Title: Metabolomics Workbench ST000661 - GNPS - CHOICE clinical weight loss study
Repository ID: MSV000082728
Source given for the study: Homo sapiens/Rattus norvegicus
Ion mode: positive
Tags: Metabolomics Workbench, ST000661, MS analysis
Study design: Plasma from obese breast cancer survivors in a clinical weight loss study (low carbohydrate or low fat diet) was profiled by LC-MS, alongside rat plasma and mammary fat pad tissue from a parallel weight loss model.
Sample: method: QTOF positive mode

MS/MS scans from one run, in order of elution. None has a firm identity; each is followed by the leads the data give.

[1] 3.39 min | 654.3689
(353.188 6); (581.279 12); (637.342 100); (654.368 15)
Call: Mass differences fit NH3 to 637.342.

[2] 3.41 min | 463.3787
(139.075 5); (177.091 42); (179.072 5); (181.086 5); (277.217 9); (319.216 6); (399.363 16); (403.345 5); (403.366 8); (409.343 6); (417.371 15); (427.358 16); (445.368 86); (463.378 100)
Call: Likely formula C29H50O4 ([M+H]+, ion C29H51O4+). Estimated probability 0.83.
Structure candidates for C29H50O4 [M+H]+, most likely first: CC1=C(C)C(=O)C2(CCC(C)(O)CCCC(C)CCCC(C)CCCC(C)C)OC2(C)C1=O, p=0.12; Alpha-Tocospiro A, CC(=O)C1(O)C(C)=C(C)C(=O)C12CCC(C)(CCCC(C)CCCC(C)CCCC(C)C)O2, p=0.11; CC1=C(CCC(C)(O)CCCC(C)CCCC(C)CCCC(C)C)C(=O)C2(C)OC2(C)C1=O, p=0.11; CC(=O)C12OC(C)(CCCC(C)CCCC(C)CCCC(C)C)CCC1(O)C(=O)C(C)=C2C, p=0.05; CC1=C2CCC(C)(CCCC(C)CCCC(C)CCCC(C)C)OC23OC3(C)C(C)(O)C1=O, p=0.03; something else, p=0.58
Fragment ions: m/z 139.075 C8H11O2+; m/z 177.091 C11H13O2+; m/z 181.086 C10H13O3+; m/z 277.217 C18H29O2+; m/z 399.363 C28H47O+ loss of CH2O2 + H2O; m/z 417.371 C28H49O2+ loss of CH2O2; m/z 427.358 C29H47O2+ loss of 2 H2O; m/z 445.368 C29H49O3+ loss of H2O; m/z 463.378 C29H51O4+ precursor

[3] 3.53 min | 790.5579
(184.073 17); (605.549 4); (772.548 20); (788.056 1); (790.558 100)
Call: Likely formula C42H80NO10P ([M+H]+, ion C42H81NO10P+). Likely class: Glycerophospholipids. Estimated probability 0.73.
Fragment ions: m/z 184.073 C5H15NO4P+; m/z 605.549 C39H73O4+; m/z 772.548 C42H79NO9P+ loss of H2O; m/z 790.558 C42H81NO10P+ precursor

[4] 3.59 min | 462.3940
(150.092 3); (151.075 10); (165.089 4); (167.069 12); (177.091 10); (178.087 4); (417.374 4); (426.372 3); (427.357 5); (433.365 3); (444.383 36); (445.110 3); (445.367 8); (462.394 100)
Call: Tentative composition C29H52NO3+. This scan alone may not settle the call. Estimated probability 0.79.
Fragment ions: m/z 150.092 C9H12NO+; m/z 151.075 C9H11O2+; m/z 177.091 C11H13O2+; m/z 178.087 C10H12NO2+; m/z 417.374 C28H49O2+ loss of CH3NO; m/z 426.372 C29H48NO+ loss of 2 H2O; m/z 427.357 C29H47O2+ loss of H2O + NH3; m/z 444.383 C29H50NO2+ loss of H2O; m/z 445.367 C29H49O3+ loss of NH3; m/z 462.394 C29H52NO3+ precursor

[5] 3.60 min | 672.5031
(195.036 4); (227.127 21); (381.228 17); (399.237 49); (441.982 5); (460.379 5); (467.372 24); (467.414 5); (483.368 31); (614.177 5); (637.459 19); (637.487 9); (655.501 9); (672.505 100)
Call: Tentative composition C37H70NO9+.
Fragment ions: m/z 227.127 C12H19O4+; m/z 399.237 C21H35O7+; m/z 467.372 C28H51O5+; m/z 483.368 C28H51O6+; m/z 655.501 C37H69NO8+•; m/z 672.505 C37H70NO9+ precursor

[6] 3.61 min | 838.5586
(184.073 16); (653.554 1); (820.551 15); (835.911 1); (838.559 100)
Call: Likely formula C46H80NO10P ([M+H]+, ion C46H81NO10P+). Likely class: Glycerophospholipids. Estimated probability 0.78.
Fragment ions: m/z 184.073 C5H15NO4P+; m/z 820.551 C46H79NO9P+ loss of H2O; m/z 838.559 C46H81NO10P+ precursor

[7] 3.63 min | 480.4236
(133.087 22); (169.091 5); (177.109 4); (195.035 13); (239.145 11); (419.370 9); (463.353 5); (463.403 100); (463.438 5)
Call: Tentative composition C26H58NO6+. This scan alone may not settle the call.

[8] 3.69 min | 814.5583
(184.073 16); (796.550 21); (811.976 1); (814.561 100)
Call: Likely formula C44H80NO10P ([M+H]+, ion C44H81NO10P+). Likely class: Glycerophospholipids. Estimated probability 0.80.
Fragment ions: m/z 184.073 C5H15NO4P+; m/z 796.550 C44H79NO9P+ loss of H2O; m/z 814.561 C44H81NO10P+ precursor

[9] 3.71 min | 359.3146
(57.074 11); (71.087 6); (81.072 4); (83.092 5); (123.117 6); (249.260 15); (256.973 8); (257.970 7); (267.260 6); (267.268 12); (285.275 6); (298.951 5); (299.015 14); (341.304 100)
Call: Tentative composition C21H43O4+. This scan alone may not settle the call. Estimated probability 0.89.
Fragment ions: m/z 123.117 C9H15+; m/z 267.268 C18H35O+ loss of C3H8O3; m/z 341.304 C21H41O3+ loss of H2O

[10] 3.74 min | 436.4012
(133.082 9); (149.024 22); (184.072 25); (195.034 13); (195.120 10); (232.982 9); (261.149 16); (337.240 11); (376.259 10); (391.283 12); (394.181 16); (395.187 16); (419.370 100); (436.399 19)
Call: Tentative composition C24H54NO5+. This scan alone may not settle the call.

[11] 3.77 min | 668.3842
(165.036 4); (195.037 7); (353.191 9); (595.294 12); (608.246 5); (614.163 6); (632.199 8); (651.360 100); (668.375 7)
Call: Mass differences fit NH3 to 651.360. Tentative formulas, best first: C35H58NO9S+ (score 0.13, explains 69%).

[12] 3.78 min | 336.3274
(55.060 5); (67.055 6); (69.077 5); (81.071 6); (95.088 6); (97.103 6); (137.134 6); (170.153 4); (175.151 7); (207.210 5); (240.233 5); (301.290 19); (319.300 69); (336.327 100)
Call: Tentative composition C22H42NO+. Estimated probability 0.88.
Fragment ions: m/z 81.071 C6H9+; m/z 170.153 C10H20NO+; m/z 207.210 C15H27+; m/z 240.233 C15H30NO+ loss of C7H12; m/z 301.290 C22H37+ loss of H2O + NH3; m/z 319.300 C22H39O+ loss of NH3; m/z 336.327 C22H42NO+ precursor

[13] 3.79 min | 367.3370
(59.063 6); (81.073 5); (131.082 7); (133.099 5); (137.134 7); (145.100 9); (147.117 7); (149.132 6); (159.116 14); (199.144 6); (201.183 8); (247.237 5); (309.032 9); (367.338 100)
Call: Tentative composition C27H43+.

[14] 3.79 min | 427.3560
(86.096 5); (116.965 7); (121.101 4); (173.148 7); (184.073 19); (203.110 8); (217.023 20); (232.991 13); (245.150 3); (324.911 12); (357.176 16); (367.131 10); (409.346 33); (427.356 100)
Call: Mass differences fit H2O to 409.346. Small ions: 121.101 C9H13+, 86.096 C5H12N+.

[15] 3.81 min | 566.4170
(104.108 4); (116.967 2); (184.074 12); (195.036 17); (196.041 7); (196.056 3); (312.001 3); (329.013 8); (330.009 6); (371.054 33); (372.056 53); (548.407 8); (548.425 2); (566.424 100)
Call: Mass differences fit H2O to 548.407. Small ions: 104.108 C5H14NO+.

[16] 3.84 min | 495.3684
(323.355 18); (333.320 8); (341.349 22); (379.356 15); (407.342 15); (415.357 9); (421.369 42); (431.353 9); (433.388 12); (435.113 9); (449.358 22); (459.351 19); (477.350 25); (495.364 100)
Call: Mass differences fit CH2O2 + H2O to 431.353, C2H2O3 to 421.369.

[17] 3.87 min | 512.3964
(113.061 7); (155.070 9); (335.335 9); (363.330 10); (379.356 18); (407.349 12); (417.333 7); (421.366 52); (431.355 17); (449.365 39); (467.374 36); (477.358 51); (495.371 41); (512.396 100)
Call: Likely formula C29H50O6 ([M+NH4]+, ion C29H54NO6+). This scan alone may not settle the call. Estimated probability 0.78.
Fragment ions: m/z 113.061 C6H9O2+; m/z 155.070 C8H11O3+; m/z 379.356 C25H47O2+; m/z 421.366 C27H49O3+ loss of C2H5NO3; m/z 449.365 C28H49O4+ loss of CH5NO2; m/z 467.374 C28H51O5+ loss of CH3NO; m/z 477.358 C29H49O5+ loss of H2O + NH3; m/z 512.396 C29H54NO6+ precursor

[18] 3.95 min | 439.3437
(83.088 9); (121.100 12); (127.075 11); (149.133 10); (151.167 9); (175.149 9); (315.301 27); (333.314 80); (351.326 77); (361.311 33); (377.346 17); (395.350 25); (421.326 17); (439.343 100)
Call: Tentative formulas, best first: C26H47O5+ (score 0.50, explains 45%). If right, neutral C26H46O5, [M+H]+. Under C26H47O5+: fragments: 361.311 C24H41O2+, 351.326 C23H43O2+, 333.314 C23H41O+, 175.149 C13H19+, 149.133 C11H17+, 127.075 C7H11O2+.

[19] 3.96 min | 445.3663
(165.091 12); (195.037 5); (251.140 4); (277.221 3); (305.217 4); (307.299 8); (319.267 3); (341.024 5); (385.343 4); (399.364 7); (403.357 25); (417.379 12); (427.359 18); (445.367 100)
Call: Tentative composition C29H49O3+. Estimated probability 0.51.
Fragment ions: m/z 165.091 C10H13O2+; m/z 307.299 C21H39O+; m/z 399.364 C28H47O+ loss of CH2O2; m/z 403.357 C27H47O2+ loss of C2H2O; m/z 427.359 C29H47O2+ loss of H2O; m/z 445.367 C29H49O3+ precursor

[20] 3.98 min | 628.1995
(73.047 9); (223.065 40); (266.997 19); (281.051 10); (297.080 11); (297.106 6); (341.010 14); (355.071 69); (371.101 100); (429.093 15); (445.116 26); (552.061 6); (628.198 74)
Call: Likely siloxane background ion. Estimated probability 0.95.

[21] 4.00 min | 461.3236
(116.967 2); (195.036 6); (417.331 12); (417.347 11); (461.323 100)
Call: The ion is C26H46NaO5+. Another ion of the same compound would help confirm this.

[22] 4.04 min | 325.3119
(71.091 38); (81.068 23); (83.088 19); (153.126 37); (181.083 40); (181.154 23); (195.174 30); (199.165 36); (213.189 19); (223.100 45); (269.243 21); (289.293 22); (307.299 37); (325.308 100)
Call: The ion is C21H41O2+. This scan alone may not settle the call.

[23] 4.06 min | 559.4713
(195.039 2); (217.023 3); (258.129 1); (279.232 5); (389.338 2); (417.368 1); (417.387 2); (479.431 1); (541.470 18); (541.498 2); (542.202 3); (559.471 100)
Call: Tentative composition C36H63O4+. Another ion of the same compound would help confirm this.

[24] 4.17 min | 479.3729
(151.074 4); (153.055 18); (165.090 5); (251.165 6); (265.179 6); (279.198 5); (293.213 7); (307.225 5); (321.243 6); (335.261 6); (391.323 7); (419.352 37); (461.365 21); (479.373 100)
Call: Likely formula C29H50O5 ([M+H]+, ion C29H51O5+). Estimated probability 0.84.
Fragment ions: m/z 153.055 C8H9O3+; m/z 251.165 C15H23O3+; m/z 265.179 C16H25O3+; m/z 293.213 C18H29O3+; m/z 321.243 C20H33O3+; m/z 391.323 C25H43O3+ loss of C4H8O2; m/z 419.352 C27H47O3+ loss of C2H4O2; m/z 461.365 C29H49O4+ loss of H2O; m/z 479.373 C29H51O5+ precursor

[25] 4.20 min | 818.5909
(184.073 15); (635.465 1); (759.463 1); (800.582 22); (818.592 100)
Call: Likely formula C44H84NO10P ([M+H]+, ion C44H85NO10P+). Likely class: Glycerophospholipids. This scan alone may not settle the call. Estimated probability 0.74.
Fragment ions: m/z 184.073 C5H15NO4P+; m/z 800.582 C44H83NO9P+ loss of H2O; m/z 818.592 C44H85NO10P+ precursor

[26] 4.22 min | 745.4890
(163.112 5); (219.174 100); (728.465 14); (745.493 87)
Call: Tentatively CC(C)(C)c1cc(Cn2c(=O)n(Cc3cc(C(C)(C)C)c(O)c(C(C)(C)C)c3)c(=O)n(Cc3cc(C(C)(C)C)c(O)c(C(C)(C)C)c3)c2=O)ccc1O (C44H61N3O6, [M+NH4]+). Likely class: Benzene and substituted derivatives. Estimated probability 0.67.
Structure candidates for C44H61N3O6 [M+NH4]+, most likely first: CC(C)(C)c1cc(Cn2c(=O)n(Cc3cc(C(C)(C)C)c(O)c(C(C)(C)C)c3)c(=O)n(Cc3cc(C(C)(C)C)c(O)c(C(C)(C)C)c3)c2=O)ccc1O, p=0.67; something else, p=0.33
Fragment ions: m/z 163.112 C11H15O+; m/z 219.174 C15H23O+; m/z 728.465 C44H62N3O6+ loss of NH3; m/z 745.493 C44H65N4O6+ precursor

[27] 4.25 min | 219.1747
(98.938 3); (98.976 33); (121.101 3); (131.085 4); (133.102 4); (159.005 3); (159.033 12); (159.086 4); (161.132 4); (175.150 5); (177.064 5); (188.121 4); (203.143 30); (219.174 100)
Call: The ion is C15H23O+. This scan alone may not settle the call.

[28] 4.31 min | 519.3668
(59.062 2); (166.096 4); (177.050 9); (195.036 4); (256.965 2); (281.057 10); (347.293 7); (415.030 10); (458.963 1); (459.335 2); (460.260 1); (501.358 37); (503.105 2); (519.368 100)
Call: Tentative composition C29H52NaO6+. This scan alone may not settle the call. Estimated probability 0.74.
Structure candidates for C29H52O6 [M+Na]+, most likely first: CCCCCCCCCCCCCCCCC(O)CC1CC(O)CC2(CC3OC(=O)CCC3O2)O1 (in silico), p=0.11; something else, p=0.89
Fragment ions: m/z 501.358 C29H50NaO5+ loss of H2O; m/z 519.368 C29H52NaO6+ precursor

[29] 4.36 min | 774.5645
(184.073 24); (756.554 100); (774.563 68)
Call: Probably PC 34:2;O, C42H80NO9P, as [M+H]+. Estimated probability 0.75.
Fragment ions: m/z 184.073 C5H15NO4P+; m/z 756.554 C42H79NO8P+ loss of H2O; m/z 774.563 C42H81NO9P+ precursor
